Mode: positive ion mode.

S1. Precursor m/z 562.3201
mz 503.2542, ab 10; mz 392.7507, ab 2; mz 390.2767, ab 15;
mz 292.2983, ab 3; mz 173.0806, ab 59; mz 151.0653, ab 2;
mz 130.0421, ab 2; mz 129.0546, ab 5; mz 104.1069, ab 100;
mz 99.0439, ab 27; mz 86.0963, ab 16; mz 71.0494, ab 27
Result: Fragments with one fitting formula: 173.0806 C8H13O4+, 104.1069 C5H14NO+, 99.0439 C5H7O2+, 86.0963 C5H12N+, 71.0494 C4H7O+. Candidate ion formulas, none certain: C27H48NO11+ (score 0.32, explains 78%). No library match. It comes off at 6.9 min.

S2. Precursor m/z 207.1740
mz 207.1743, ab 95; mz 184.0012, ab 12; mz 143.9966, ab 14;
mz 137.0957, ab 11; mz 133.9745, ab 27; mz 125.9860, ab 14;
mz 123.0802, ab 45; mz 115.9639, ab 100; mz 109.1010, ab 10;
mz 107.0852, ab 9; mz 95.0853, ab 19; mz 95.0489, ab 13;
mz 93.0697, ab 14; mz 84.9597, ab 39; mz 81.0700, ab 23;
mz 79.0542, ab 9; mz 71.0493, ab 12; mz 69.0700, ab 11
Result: Assigned ions: 123.0802 C8H11O+, 95.0853 C7H11+, 95.0489 C6H7O+, 93.0697 C7H9+, 81.0700 C6H9+, 71.0493 C4H7O+. Ion formula C14H23O+; adduct and structure open. It comes off at 6.9 min.

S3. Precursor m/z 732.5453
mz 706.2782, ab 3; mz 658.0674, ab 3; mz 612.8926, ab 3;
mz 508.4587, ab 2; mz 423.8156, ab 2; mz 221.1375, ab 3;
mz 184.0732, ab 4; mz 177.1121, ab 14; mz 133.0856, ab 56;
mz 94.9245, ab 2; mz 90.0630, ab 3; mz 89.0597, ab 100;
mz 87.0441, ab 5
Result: Tentatively CCCCCCCCCCCCOCCOCCOCCOCCOCCOCCOCCOCCOCCOCCOCCOCCO or a related isomer (C36H74O13, [M+NH4]+). It comes off at 6.9 min.
Chance of each structure for C36H74O13 [M+NH4]+: CCCCCCCCCCCCOCCOCCOCCOCCOCCOCCOCCOCCOCCOCCOCCOCCO (0.59); CCCCCCCCCCCCC(O)COCCOCCOCCOCCOCCOCCOCCOCCOCCOCCOCCO (0.03); not listed (0.38)

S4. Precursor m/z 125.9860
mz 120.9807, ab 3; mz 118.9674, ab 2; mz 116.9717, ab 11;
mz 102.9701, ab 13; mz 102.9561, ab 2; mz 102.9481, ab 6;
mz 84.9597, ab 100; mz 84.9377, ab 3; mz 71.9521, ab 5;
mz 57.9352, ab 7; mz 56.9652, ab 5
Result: Likely inorganic or metal-containing ion. It comes off at 6.9 min.

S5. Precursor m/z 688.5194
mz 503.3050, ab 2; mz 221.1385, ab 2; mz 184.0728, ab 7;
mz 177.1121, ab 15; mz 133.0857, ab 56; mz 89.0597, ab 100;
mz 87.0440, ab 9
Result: C34H74NO12+; most likely C34H70O12 as [M+NH4]+. No structure assigned. It comes off at 6.9 min.
Chance of each structure for C34H70O12 [M+NH4]+: CCCCCCCCCCCCOCCOCCOCCOCCOCCOCCOCCOCCOCCOCCOCCO (0.36); CCCCCCCCCCC(C)OCCOCCOCCOCCOCCOCCOCCOCCOCCOCCOCCO (in silico) (0.04); not listed (0.60)

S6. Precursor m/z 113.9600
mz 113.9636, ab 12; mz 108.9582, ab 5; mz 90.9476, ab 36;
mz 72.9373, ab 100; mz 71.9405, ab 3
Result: Likely inorganic or metal-containing ion. It comes off at 6.9 min.

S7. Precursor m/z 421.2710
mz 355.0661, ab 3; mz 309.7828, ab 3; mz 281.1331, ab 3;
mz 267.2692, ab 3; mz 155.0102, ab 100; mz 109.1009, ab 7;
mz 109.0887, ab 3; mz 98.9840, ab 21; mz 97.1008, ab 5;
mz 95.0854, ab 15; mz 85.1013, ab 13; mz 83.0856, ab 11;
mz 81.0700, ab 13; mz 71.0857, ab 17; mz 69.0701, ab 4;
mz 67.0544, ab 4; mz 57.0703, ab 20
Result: Ion formula probably C21H42O6P+. It comes off at 6.9 min.
Chance of each structure for C21H41O6P [M+H]+: CPA(18:0/0:0), CCCCCCCCCCCCCCCCCC(=O)OCC1COP(=O)(O)O1 (0.41); not listed (0.59)

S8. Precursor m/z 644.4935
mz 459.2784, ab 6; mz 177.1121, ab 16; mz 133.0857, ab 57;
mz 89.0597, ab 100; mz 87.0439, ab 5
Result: C32H70NO11+; most likely C32H66O11 as [M+NH4]+. No structure assigned. It comes off at 6.9 min.
Chance of each structure for C32H66O11 [M+NH4]+: CCCCCCCCCCCCOCCOCCOCCOCCOCCOCCOCCOCCOCCOCCO (0.37); CC(C)CC(C)CC(CC(C)C)OCCOCCOCCOCCOCCOCCOCCOCCOCCOCCO (0.06); CCCCCCCCCCC(C)OCCOCCOCCOCCOCCOCCOCCOCCOCCOCCO (in silico) (0.04); not listed (0.53)

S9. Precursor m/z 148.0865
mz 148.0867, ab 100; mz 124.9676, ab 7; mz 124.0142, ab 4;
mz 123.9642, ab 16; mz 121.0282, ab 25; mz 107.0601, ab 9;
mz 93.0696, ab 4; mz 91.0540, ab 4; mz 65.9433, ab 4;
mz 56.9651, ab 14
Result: Ion formula probably C8H10N3+. It comes off at 6.9 min.

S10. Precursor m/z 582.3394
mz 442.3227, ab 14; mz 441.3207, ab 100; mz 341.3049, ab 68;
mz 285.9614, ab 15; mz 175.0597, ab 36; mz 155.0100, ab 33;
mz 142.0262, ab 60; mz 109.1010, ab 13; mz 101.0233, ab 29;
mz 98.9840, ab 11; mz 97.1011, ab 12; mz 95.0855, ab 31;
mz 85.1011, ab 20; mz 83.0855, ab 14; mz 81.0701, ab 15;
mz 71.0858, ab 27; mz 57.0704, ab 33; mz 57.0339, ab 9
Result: Precursor loses C2H8NO4P to 441.3207. Assigned ions: 441.3207 C25H45O6+, 341.3049 C21H41O3+, 175.0597 C7H11O5+, 142.0262 C2H9NO4P+. Tentatively the lipid PE 22:1;O2 (C27H52NO10P, [M+H]+). It comes off at 7.0 min.

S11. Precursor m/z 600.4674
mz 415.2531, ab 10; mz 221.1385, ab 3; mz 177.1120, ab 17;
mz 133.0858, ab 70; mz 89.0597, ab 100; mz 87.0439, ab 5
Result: Fragments: 415.2531 C18H39O10+, 177.1120 C8H17O4+, 133.0858 C6H13O3+, 89.0597 C4H9O2+. Likely Polidocanol, CCCCCCCCCCCCOCCOCCOCCOCCOCCOCCOCCOCCOCCO or a close isomer (C30H62O10, [M+NH4]+). It comes off at 7.0 min.
Chance of each structure for C30H62O10 [M+NH4]+: Polidocanol, CCCCCCCCCCCCOCCOCCOCCOCCOCCOCCOCCOCCOCCO (0.86); not listed (0.14)

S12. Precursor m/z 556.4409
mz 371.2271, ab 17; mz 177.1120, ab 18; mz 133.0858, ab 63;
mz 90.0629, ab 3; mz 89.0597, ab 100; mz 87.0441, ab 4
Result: Likely Octaethylene glycol monododecyl ether, CCCCCCCCCCCCOCCOCCOCCOCCOCCOCCOCCOCCO or a close isomer (C28H58O9, [M+NH4]+). It comes off at 7.0 min.
Chance of each structure for C28H58O9 [M+NH4]+: Octaethylene glycol monododecyl ether, CCCCCCCCCCCCOCCOCCOCCOCCOCCOCCOCCOCCO (0.74); not listed (0.26)

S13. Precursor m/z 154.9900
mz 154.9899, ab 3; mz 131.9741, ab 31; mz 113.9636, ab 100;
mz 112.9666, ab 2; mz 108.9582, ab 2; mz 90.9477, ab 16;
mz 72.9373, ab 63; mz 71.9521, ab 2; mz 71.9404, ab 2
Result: Likely inorganic or metal-containing ion. It comes off at 7.0 min.

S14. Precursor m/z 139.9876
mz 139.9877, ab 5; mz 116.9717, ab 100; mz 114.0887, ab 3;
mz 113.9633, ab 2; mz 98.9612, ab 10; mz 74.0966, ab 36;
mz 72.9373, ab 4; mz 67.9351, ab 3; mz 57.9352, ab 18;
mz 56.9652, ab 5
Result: Likely inorganic or metal-containing ion. It comes off at 7.0 min.

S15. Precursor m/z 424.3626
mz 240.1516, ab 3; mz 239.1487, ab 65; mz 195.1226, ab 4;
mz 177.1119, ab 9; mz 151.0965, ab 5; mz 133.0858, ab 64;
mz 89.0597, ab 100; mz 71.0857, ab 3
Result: Main product ions: 239.1487 C10H23O6+, 151.0965 C6H15O4+. Likely Laureth-5, CCCCCCCCCCCCOCCOCCOCCOCCOCCO or a close isomer (C22H46O6, [M+NH4]+). It comes off at 7.0 min.
Chance of each structure for C22H46O6 [M+NH4]+: Laureth-5, CCCCCCCCCCCCOCCOCCOCCOCCOCCO (0.49); CCCCCCCCCCC(C)OCCOCCOCCOCCOCCO (0.17); CCCCCCCCCC(CC)OCCOCCOCCOCCOCCO (0.09); CCCCCCCC(CCCC)OCCOCCOCCOCCOCCO (0.04); not listed (0.21)

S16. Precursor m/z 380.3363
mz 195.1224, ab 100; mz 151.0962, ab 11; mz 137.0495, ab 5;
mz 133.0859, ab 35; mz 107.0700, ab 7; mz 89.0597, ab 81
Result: Fragment formulas: 195.1224 C8H19O5+, 151.0962 C6H15O4+, 107.0700 C4H11O3+. Tentatively 3,6,9,12-Tetraoxatetracosan-1-ol, CCCCCCCCCCCCOCCOCCOCCOCCO or a related isomer (C20H42O5, [M+NH4]+). It comes off at 7.0 min.
Chance of each structure for C20H42O5 [M+NH4]+: 3,6,9,12-Tetraoxatetracosan-1-ol, CCCCCCCCCCCCOCCOCCOCCOCCO (0.69); 2-[2-[2-(2-dodecan-2-yloxyethoxy)ethoxy]ethoxy]ethanol, CCCCCCCCCCC(C)OCCOCCOCCOCCO (0.09); 2-[2-[2-(2-dodecan-3-yloxyethoxy)ethoxy]ethoxy]ethanol, CCCCCCCCCC(CC)OCCOCCOCCOCCO (0.06); not listed (0.16)

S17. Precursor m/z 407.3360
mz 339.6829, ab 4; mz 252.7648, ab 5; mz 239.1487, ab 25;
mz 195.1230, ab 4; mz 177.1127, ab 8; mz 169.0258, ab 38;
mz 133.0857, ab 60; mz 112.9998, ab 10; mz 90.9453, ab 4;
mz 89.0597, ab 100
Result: Assigned ions: 239.1487 C10H23O6+, 195.1230 C8H19O5+. Tentatively Laureth-5, CCCCCCCCCCCCOCCOCCOCCOCCOCCO or a related isomer (C22H46O6, [M+H]+). It comes off at 7.0 min.
Chance of each structure for C22H46O6 [M+H]+: Laureth-5, CCCCCCCCCCCCOCCOCCOCCOCCOCCO (0.60); CCCCCCCCC(C)CCOCCOCCOCCOCCOCCO (0.05); not listed (0.35)

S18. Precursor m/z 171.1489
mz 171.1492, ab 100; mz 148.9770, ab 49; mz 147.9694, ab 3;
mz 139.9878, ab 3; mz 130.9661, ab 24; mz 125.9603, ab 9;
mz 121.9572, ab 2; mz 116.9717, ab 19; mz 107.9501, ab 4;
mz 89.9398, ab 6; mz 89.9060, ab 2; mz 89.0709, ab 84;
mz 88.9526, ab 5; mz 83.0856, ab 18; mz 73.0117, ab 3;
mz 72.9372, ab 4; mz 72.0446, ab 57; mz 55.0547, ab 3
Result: [M+H]+ of C9H18N2O; best candidate, uncertain: 3-Cyclohexyl-1,1-dimethylurea, CN(C)C(=O)NC1CCCCC1. It comes off at 7.0 min.
Chance of each structure for C9H18N2O [M+H]+: 3-Cyclohexyl-1,1-dimethylurea, CN(C)C(=O)NC1CCCCC1 (0.58); not listed (0.42)

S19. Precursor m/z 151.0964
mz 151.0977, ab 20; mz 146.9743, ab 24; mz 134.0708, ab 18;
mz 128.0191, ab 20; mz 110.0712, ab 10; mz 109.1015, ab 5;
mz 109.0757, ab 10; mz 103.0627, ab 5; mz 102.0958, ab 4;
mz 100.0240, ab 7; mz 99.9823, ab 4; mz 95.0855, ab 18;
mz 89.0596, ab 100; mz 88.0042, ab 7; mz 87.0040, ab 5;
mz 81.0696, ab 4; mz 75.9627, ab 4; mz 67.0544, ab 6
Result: Fragment formulas: 89.0596 C4H9O2+, 67.0544 C5H7+. [M+H]+ of C6H14O4, probably Triethylene glycol, OCCOCCOCCO. It comes off at 7.0 min.
Chance of each structure for C6H14O4 [M+H]+: Triethylene glycol, OCCOCCOCCO (0.79); not listed (0.21)

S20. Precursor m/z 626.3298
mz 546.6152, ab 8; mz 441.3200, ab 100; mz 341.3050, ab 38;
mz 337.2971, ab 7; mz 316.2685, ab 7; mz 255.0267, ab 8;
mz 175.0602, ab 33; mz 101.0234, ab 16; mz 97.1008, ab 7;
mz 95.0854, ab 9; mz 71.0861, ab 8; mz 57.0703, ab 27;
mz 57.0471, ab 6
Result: Ion formula probably C28H53NO12P+. A better scan would help confirm this. It comes off at 7.1 min.

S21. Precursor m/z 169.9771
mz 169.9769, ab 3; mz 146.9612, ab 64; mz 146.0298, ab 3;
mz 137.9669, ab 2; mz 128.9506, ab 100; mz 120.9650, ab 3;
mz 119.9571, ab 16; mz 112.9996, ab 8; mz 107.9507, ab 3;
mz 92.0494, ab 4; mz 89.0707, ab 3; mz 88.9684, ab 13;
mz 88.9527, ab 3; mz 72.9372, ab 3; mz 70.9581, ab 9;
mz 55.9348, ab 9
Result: Likely inorganic or metal-containing ion. It comes off at 7.1 min.

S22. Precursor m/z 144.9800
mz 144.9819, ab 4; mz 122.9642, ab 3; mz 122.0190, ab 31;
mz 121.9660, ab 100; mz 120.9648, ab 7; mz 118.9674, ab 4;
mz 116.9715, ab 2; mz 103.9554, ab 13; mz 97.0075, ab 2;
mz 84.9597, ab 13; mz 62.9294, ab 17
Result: Likely inorganic or metal-containing ion. It comes off at 7.1 min.

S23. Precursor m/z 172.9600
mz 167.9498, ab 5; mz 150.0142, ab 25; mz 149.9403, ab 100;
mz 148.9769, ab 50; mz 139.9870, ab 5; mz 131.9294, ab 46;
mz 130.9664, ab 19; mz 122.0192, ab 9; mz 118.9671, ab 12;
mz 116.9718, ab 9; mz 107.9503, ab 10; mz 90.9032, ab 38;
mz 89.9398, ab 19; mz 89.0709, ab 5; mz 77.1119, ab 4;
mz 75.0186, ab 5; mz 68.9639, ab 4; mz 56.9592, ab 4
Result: Likely inorganic or metal-containing ion. It comes off at 7.1 min.

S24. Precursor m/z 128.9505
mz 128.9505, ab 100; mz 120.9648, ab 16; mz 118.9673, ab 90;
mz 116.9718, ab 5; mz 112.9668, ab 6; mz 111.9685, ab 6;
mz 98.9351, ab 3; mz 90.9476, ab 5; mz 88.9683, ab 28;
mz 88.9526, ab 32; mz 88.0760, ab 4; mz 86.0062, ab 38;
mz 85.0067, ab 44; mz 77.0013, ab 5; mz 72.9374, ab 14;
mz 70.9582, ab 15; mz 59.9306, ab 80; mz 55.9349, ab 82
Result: Likely inorganic or metal-containing ion. It comes off at 7.1 min.

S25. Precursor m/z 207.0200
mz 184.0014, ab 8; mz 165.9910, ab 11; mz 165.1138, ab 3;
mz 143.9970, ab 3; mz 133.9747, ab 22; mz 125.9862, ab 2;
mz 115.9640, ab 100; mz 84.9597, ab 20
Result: Likely inorganic or metal-containing ion. It comes off at 7.1 min.

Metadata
Source: Mus musculus
Instrument: Q Exactive
Preparation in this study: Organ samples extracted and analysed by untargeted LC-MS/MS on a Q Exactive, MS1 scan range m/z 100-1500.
Sample metadata: sex: female
Project: ABX 3D Mouse Plates 22-28
MassIVE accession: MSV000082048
